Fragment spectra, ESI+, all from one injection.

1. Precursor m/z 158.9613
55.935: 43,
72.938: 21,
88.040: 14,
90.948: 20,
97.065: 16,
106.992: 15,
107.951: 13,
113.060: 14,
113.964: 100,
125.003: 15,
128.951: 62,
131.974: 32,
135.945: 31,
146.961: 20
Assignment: Reads as inorganic or metal-containing ion. It comes off at 0.7 min.

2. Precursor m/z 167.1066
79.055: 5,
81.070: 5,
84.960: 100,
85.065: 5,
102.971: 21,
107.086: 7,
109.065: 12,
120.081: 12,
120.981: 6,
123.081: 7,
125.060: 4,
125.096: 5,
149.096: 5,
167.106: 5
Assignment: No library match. No formula scored well. Low-mass fragments fit 125.096 C8H13O+, 123.081 C8H11O+, 120.081 C8H10N+, 109.065 C7H9O+, 107.086 C8H11+, 81.070 C6H9+, 79.055 C6H7+. It comes off at 0.8 min.

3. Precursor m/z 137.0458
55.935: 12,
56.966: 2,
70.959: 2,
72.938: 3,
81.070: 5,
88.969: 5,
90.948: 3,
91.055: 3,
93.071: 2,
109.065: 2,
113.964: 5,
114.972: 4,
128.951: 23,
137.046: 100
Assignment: Ion formula probably C5H5N4O+. A better scan would help confirm this. It comes off at 0.8 min.

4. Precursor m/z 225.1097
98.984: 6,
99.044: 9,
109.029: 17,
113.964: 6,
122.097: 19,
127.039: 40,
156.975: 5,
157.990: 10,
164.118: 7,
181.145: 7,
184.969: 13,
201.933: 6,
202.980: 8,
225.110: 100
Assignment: Composition C10H18NaO4+; not identified further. Another ion of the same compound would help confirm this. It comes off at 0.8 min.

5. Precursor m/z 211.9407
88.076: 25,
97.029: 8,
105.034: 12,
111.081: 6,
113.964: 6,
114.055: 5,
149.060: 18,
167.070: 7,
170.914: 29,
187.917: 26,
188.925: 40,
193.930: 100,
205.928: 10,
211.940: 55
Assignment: Reads as inorganic or metal-containing ion. It comes off at 0.8 min.

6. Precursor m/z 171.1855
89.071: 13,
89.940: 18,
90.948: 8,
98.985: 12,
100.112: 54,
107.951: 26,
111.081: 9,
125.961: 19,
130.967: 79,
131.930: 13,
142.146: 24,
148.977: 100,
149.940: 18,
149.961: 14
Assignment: Ion formula probably C10H23N2+. A better scan would help confirm this. Some main peaks are unassigned, so the spectrum may be mixed. It comes off at 0.8 min.

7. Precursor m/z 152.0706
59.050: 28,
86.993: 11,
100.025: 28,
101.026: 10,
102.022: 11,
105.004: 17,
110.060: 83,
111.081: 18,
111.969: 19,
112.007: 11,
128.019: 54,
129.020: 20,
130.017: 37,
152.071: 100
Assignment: Likely Acetaminophen, CC(=O)Nc1ccc(O)cc1 (C8H9NO2, [M+H]+). Some main peaks are unassigned, so the spectrum may be mixed. It comes off at 0.8 min.

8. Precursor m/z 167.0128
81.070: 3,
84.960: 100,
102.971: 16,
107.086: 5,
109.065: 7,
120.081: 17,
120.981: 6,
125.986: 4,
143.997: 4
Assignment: Reads as calcium adduct ion (CaC5H7N2O2+). It comes off at 0.8 min.

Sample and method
Sample origin: Homo sapiens
Instrument: Q Exactive
Study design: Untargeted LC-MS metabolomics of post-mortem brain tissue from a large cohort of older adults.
Material: brain tissue
Data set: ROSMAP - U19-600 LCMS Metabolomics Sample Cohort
